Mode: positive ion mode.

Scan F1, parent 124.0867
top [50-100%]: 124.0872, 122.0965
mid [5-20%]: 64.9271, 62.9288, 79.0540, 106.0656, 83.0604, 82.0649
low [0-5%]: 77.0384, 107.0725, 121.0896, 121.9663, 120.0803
Tentative composition C6H10N3+. tR 25.5 min.

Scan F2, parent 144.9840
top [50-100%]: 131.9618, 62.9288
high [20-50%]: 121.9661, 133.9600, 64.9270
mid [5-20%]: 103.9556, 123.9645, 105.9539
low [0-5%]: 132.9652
Likely inorganic or metal-containing ion. tR 25.2 min.

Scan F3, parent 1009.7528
top [50-100%]: 1009.7521 [C56H106NaO13+ precursor]
low [0-5%]: 727.4965, 310.2816, 799.5178 [C41H76NaO13+], 728.4973
Ion C56H106NaO13+, likely [M+Na]+ of C56H106O13; structure open. This scan alone may not settle the call. tR 25.3 min.
Candidates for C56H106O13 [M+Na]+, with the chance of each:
CCCCCCCCC=CCCCCCCCC(=O)OCCOCCOCCOCCOCCOCCOCCOCCOCCOCCOC(=O)CCCCCCCC=CCCCCCCCC (in silico) (13%)
not listed (87%)

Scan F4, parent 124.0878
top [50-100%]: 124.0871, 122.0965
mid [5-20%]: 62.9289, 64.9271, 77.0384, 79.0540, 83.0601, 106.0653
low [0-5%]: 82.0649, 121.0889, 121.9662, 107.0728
Tentative composition C6H10N3+. tR 25.1 min.

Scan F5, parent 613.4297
top [50-100%]: 613.4291 [C32H62NaO9+ precursor]
low [0-5%]: 415.2547, 309.2785, 283.2645 [C18H35O2+]
Ion C32H62NaO9+, likely [M+Na]+ of C32H62O9; structure open. This scan alone may not settle the call. tR 25.6 min.
Candidates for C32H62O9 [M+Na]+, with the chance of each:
CCCCCCCCC=CCCCCCCCC(=O)OCCOCCOCCOCCOCCOCCOCCO (in silico) (15%)
not listed (85%)

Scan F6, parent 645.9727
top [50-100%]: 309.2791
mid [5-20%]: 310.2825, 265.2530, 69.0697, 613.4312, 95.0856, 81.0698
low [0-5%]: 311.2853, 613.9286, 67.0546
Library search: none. Formula: undetermined. Low-mass fragments fit 95.0856 C7H11+, 81.0698 C6H9+, 69.0697 C5H9+. tR 25.6 min.

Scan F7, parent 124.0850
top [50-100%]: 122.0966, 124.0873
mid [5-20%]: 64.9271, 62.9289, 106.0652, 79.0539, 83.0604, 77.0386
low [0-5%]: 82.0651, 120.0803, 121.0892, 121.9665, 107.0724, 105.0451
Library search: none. Formula: undetermined. Low-mass fragments fit 83.0604 C4H7N2+, 79.0539 C6H7+, 77.0386 C6H5+. tR 25.5 min.

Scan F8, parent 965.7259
top [50-100%]: 965.7245 [C54H102NaO12+ precursor]
low [0-5%]: 683.4692, 755.4901 [C39H72NaO12+], 310.2801, 309.2783
[M+Na]+ of C54H102O12; probably CCCCCCCCC=CCCCCCCCC(=O)OCCOCCOCCOCCOCCOCCOCCOCCOCCOC(=O)CCCCCCCC=CCCCCCCCC or a near isomer. tR 25.3 min.
Candidates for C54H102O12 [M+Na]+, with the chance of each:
CCCCCCCCC=CCCCCCCCC(=O)OCCOCCOCCOCCOCCOCCOCCOCCOCCOC(=O)CCCCCCCC=CCCCCCCCC (72%)
not listed (28%)

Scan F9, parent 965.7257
top [50-100%]: 965.7264 [C54H102NaO12+ precursor]
low [0-5%]: 683.4708, 309.2799 [C20H37O2+], 310.2845
[M+Na]+ of C54H102O12; a weak lead is CCCCCCCCC=CCCCCCCCC(=O)OCCOCCOCCOCCOCCOCCOCCOCCOCCOC(=O)CCCCCCCC=CCCCCCCCC or something close to it. This scan alone may not settle the call. tR 25.3 min.
Candidates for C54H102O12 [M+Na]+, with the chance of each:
CCCCCCCCC=CCCCCCCCC(=O)OCCOCCOCCOCCOCCOCCOCCOCCOCCOC(=O)CCCCCCCC=CCCCCCCCC (67%)
not listed (33%)

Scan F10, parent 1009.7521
top [50-100%]: 1009.7519 [C56H106NaO13+ precursor]
low [0-5%]: 727.4953, 310.2833, 728.5010, 309.2799 [C20H37O2+], 799.5173 [C41H76NaO13+]
Ion C56H106NaO13+, likely [M+Na]+ of C56H106O13; structure open. tR 25.3 min.
Candidates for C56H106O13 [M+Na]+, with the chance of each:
CCCCCCCCC=CCCCCCCCC(=O)OCCOCCOCCOCCOCCOCCOCCOCCOCCOCCOC(=O)CCCCCCCC=CCCCCCCCC (in silico) (20%)
not listed (80%)

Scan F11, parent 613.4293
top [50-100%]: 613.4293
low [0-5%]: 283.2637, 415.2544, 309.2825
Tentative composition C32H62NaO9+. This scan alone may not settle the call. tR 25.5 min.

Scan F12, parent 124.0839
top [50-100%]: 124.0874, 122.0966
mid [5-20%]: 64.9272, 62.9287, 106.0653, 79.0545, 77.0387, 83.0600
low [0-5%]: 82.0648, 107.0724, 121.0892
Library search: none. Formula: undetermined. tR 25.6 min.

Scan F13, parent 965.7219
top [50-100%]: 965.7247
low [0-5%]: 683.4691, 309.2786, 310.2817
[M+Na]+ of C54H102O12; a weak lead is CCCCCCCCC=CCCCCCCCC(=O)OCCOCCOCCOCCOCCOCCOCCOCCOCCOC(=O)CCCCCCCC=CCCCCCCCC or something close to it. This scan alone may not settle the call. tR 25.4 min.
Candidates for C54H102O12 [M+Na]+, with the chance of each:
CCCCCCCCC=CCCCCCCCC(=O)OCCOCCOCCOCCOCCOCCOCCOCCOCCOC(=O)CCCCCCCC=CCCCCCCCC (67%)
not listed (33%)

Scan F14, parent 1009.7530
top [50-100%]: 1009.7513 [C56H106NaO13+ precursor]
low [0-5%]: 727.4949 [C38H72NaO11+], 799.5186 [C41H76NaO13+], 310.2830, 728.4983
Ion C56H106NaO13+, likely [M+Na]+ of C56H106O13; structure open. This scan alone may not settle the call. tR 25.3 min.
Candidates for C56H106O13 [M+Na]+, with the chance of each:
CCCCCCCCC=CCCCCCCCC(=O)OCCOCCOCCOCCOCCOCCOCCOCCOCCOCCOC(=O)CCCCCCCC=CCCCCCCCC (in silico) (13%)
not listed (87%)

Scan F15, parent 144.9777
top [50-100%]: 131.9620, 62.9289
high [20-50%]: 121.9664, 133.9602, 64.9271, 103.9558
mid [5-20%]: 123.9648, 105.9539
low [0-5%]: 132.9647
Likely inorganic or metal-containing ion. tR 25.1 min.

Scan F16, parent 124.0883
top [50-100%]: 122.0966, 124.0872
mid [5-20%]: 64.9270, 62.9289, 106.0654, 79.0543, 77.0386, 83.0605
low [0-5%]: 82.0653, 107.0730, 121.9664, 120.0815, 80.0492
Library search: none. Formula: undetermined. Low-mass fragments fit 83.0605 C4H7N2+, 79.0543 C6H7+, 77.0386 C6H5+. tR 25.1 min.

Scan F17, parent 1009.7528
top [50-100%]: 1009.7510 [C56H106NaO13+ precursor]
low [0-5%]: 727.4982, 799.5153 [C41H76NaO13+], 309.2799 [C20H37O2+]
Ion C56H106NaO13+, likely [M+Na]+ of C56H106O13; structure open. This scan alone may not settle the call. tR 25.2 min.
Candidates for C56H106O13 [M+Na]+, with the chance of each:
CCCCCCCCC=CCCCCCCCC(=O)OCCOCCOCCOCCOCCOCCOCCOCCOCCOCCOC(=O)CCCCCCCC=CCCCCCCCC (in silico) (13%)
not listed (87%)

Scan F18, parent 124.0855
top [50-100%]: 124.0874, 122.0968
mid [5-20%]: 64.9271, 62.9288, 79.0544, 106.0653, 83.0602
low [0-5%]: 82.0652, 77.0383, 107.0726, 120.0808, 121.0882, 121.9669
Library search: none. Formula: undetermined. Low-mass fragments fit 83.0602 C4H7N2+, 79.0544 C6H7+. tR 25.4 min.

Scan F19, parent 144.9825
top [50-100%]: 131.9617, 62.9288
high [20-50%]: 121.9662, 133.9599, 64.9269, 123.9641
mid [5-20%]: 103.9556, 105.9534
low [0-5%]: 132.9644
Likely inorganic or metal-containing ion. tR 25.2 min.

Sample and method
Listed for the study as a whole: Alphaproteobacteria, Gammaproteobacteria, Epsilonproteobacteria, Rubrobacteridae
MS platform: maXis
Run details: extract: acetone extract of biomass; material: bacterial cells; method: C18 reversed phase, positive ESI, maXis QToF
Title: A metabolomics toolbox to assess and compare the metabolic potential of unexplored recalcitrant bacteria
Keywords: recalcitrant bacteria, marine bacteria, soil bacteria, novel bacteria species
